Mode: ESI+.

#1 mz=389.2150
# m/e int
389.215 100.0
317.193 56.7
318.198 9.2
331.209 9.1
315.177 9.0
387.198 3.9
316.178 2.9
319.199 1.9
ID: Tentative composition C17H34NaO8+. (p = 0.80). RT 275 s.
Chance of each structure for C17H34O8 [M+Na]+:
CCCCOCCOCCOCCOCCOCCOCCC(=O)O (0.37)
none of these (0.63)

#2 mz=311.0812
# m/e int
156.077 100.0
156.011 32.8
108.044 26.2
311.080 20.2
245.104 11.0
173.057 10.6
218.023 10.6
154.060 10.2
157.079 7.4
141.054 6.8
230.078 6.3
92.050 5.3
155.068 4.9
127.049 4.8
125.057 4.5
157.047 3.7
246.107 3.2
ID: [M+H]+ of C12H14N4O4S, probably Sulfadimethoxine, COc1cc(NS(=O)(=O)c2ccc(N)cc2)nc(OC)n1. Class: Benzene and substituted derivatives. (p = 0.78). RT 283 s.
Chance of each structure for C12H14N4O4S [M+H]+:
Sulfadimethoxine, COc1cc(NS(=O)(=O)c2ccc(N)cc2)nc(OC)n1 (0.78)
sulphamoprine, COc1cc(OC)nc(NS(=O)(=O)c2ccc(N)cc2)n1 (0.09)
Sulfadoxine, COc1ncnc(NS(=O)(=O)c2ccc(N)cc2)c1OC (0.05)
none of these (0.08)
Peak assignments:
92.050 C6H6N+ (piece *c1ccc(N)cc1)
108.044 C6H6NO+
125.057 C2H9N2O4+
127.049 C5H7N2O2+
141.054 C7H9O3+
154.060 C6H8N3O2+ (piece *Nc1cc(OC)nc(OC)n1)
156.011 C6H6NO2S+ (piece *S(=O)(=O)c1ccc(N)cc1)
156.077 C6H10N3O2+ (piece *Nc1cc(OC)nc(OC)n1)
173.057 C6H9N2O4+
218.023 C6H8N3O4S+ (piece *S(=O)(=O)Nc1cc(OC)nc(OC)n1)
245.104 C12H13N4O2+ (loss of H2O2S)
311.080 precursor

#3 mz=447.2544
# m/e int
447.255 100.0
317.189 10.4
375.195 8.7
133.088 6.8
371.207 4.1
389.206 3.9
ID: Tentative composition C20H40NaO9+. A better scan would help confirm this. RT 291 s.

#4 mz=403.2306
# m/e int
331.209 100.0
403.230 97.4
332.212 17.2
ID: C18H36NaO8+; most likely C18H36O8 as [M+Na]+. No structure assigned. (p = 0.85). RT 295 s.
Chance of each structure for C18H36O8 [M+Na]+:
CC(O)COC(C)COC(C)COC(C)COC(C)COCCC(=O)O (0.30)
CCC(C)COCCOCCOCCOCCOCCOCCC(=O)O (0.12)
CC(O)COC(C)COC(C)COC(C)COC(C)COC(C)C(=O)O (in silico) (0.03)
none of these (0.55)

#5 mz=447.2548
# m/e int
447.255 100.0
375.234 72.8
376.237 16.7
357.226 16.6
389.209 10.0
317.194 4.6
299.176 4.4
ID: C20H40NaO9+; most likely C20H40O9 as [M+Na]+. No structure assigned. A better scan would help confirm this. (p = 0.86). RT 296 s.
Chance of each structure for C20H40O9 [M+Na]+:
CC(O)COC(C)COC(C)COC(C)COC(C)COC(C)COCC(=O)O (in silico) (0.11)
CC(CO)OCC(C)OCC(C)OCC(C)OCC(C)OCC(C)OCC(=O)O (in silico) (0.04)
none of these (0.85)

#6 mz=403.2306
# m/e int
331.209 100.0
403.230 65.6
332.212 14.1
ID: C18H36NaO8+; most likely C18H36O8 as [M+Na]+. No structure assigned. (p = 0.85). RT 297 s.
Chance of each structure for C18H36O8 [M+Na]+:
CC(O)COC(C)COC(C)COC(C)COC(C)COCCC(=O)O (0.30)
CCC(C)COCCOCCOCCOCCOCCOCCC(=O)O (0.12)
CC(O)COC(C)COC(C)COC(C)COC(C)COC(C)C(=O)O (in silico) (0.03)
none of these (0.55)

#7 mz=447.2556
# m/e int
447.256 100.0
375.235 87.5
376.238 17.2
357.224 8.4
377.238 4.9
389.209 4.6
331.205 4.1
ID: C20H40NaO9+; most likely C20H40O9 as [M+Na]+. No structure assigned. A better scan would help confirm this. (p = 0.89). RT 297 s.
Chance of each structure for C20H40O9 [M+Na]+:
CC(O)COC(C)COC(C)COC(C)COC(C)COC(C)COCC(=O)O (in silico) (0.11)
CC(CO)OCC(C)OCC(C)OCC(C)OCC(C)OCC(C)OCC(=O)O (in silico) (0.04)
none of these (0.85)

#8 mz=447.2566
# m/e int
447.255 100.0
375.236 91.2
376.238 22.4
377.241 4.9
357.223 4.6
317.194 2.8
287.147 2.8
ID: C20H40NaO9+; most likely C20H40O9 as [M+Na]+. No structure assigned. Class: Carboxylic acids and derivatives. A better scan would help confirm this. (p = 0.91). RT 298 s.
Chance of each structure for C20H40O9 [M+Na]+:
CC(O)COC(C)COC(C)COC(C)COC(C)COC(C)COCC(=O)O (in silico) (0.12)
CC(CO)OCC(C)OCC(C)OCC(C)OCC(C)OCC(C)OCC(=O)O (in silico) (0.04)
none of these (0.84)

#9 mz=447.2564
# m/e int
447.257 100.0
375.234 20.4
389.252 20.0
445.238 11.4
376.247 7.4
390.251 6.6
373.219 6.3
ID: C20H40NaO9+; most likely C20H40O9 as [M+Na]+. No structure assigned. Class: Carboxylic acids and derivatives. A better scan would help confirm this. (p = 0.90). RT 308 s.
Chance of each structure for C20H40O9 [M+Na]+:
CCC(C)COCCOCCOCCOCCOCCOCCOCCC(=O)O (0.30)
CCCCCCOCCOCCOCCOCCOCCOCCOCC(=O)O (0.14)
CCCCCOCCOCCOCCOCCOCCOCCOCCC(=O)O (0.06)
none of these (0.50)

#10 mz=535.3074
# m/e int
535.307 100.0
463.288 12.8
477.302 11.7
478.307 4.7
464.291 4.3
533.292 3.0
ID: Formula candidates: C33H43O6+ (100% of fragment height). RT 309 s.

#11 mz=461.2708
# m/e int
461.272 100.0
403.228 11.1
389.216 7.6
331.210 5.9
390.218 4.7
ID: C21H42NaO9+; most likely C21H42O9 as [M+Na]+. No structure assigned. A better scan would help confirm this. (p = 0.73). RT 312 s.
Chance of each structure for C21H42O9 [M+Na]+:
CC(O)COC(C)COC(C)COC(C)COC(C)COC(C)COCCC(=O)O (0.17)
CC(O)COC(C)COC(C)COC(C)COC(C)COC(C)COC(C)C(=O)O (in silico) (0.08)
none of these (0.75)
Peak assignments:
403.228 C18H36NaO8+ (loss of C3H6O)
461.272 precursor

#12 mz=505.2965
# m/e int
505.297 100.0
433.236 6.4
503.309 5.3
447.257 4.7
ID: C23H46NaO10+; most likely C23H46O10 as [M+Na]+. No structure assigned. This ion alone may not settle the call. (p = 0.90). RT 315 s.
Peak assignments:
433.236 C19H38NaO9+ (loss of C4H8O)
505.297 precursor

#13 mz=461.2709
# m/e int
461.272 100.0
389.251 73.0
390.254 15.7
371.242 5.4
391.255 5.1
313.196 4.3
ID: C21H42NaO9+; most likely C21H42O9 as [M+Na]+. No structure assigned. (p = 0.78). RT 319 s.
Chance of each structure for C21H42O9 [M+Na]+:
CC(O)COC(C)COC(C)COC(C)COC(C)COC(C)COCCC(=O)O (0.24)
CC(O)COC(C)COC(C)COC(C)COC(C)COC(C)COC(C)C(=O)O (in silico) (0.11)
none of these (0.65)
Peak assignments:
313.196 C15H30NaO5+
461.272 precursor

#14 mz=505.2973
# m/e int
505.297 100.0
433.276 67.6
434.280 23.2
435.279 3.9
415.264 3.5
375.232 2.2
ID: C23H46NaO10+; most likely C23H46O10 as [M+Na]+. No structure assigned. This ion alone may not settle the call. (p = 0.78). RT 323 s.

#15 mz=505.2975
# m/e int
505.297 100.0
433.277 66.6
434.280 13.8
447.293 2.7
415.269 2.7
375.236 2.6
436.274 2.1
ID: Tentative composition C23H46NaO10+. This ion alone may not settle the call. (p = 0.73). RT 324 s.

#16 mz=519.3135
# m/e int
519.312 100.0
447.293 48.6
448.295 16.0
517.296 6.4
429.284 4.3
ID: C24H48NaO10+; most likely C24H48O10 as [M+Na]+. No structure assigned. A better scan would help confirm this. (p = 0.78). RT 343 s.
Chance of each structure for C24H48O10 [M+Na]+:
CC(O)COC(C)COC(C)COC(C)COC(C)COC(C)COC(C)COCCC(=O)O (0.16)
CC(O)COC(C)COC(C)COC(C)COC(C)COC(C)COC(C)COC(C)C(=O)O (in silico) (0.03)
none of these (0.81)

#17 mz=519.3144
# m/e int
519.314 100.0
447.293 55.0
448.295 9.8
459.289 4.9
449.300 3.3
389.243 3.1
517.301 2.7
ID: C24H48NaO10+; most likely C24H48O10 as [M+Na]+. No structure assigned. A better scan would help confirm this. (p = 0.74). RT 344 s.
Chance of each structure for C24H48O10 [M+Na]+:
CC(O)COC(C)COC(C)COC(C)COC(C)COC(C)COC(C)COCCC(=O)O (0.16)
CC(O)COC(C)COC(C)COC(C)COC(C)COC(C)COC(C)COC(C)C(=O)O (in silico) (0.03)
none of these (0.81)
Peak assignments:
459.289 C22H44NaO8+ (loss of C2H4O2)
519.314 precursor

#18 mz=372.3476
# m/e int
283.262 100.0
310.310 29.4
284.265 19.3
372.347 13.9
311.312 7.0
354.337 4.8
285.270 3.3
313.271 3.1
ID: C22H46NO3+; most likely C22H45NO3 as [M+H]+. No structure assigned. (p = 0.82). RT 498 s.
Chance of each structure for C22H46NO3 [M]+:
2-hexadecanoyloxyethyl-(2-hydroxyethyl)-dimethylazanium, CCCCCCCCCCCCCCCC(=O)OCC[N+](C)(C)CCO (0.11)
none of these (0.89)
Peak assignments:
283.262 C18H35O2+ (loss of C4H11NO)
310.310 C20H40NO+ (loss of C2H6O2)
354.337 C22H44NO2+ (loss of H2O)
372.347 precursor

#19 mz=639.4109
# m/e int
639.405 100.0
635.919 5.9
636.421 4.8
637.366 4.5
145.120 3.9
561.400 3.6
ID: Tentative composition C33H60NaO10+. A better scan would help confirm this. RT 499 s.

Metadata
Study organism: Homo sapiens
Instrument: maXis
Material: child mattress dust
Health: no asthma
Study: Mattress Dust
Keywords: asthma
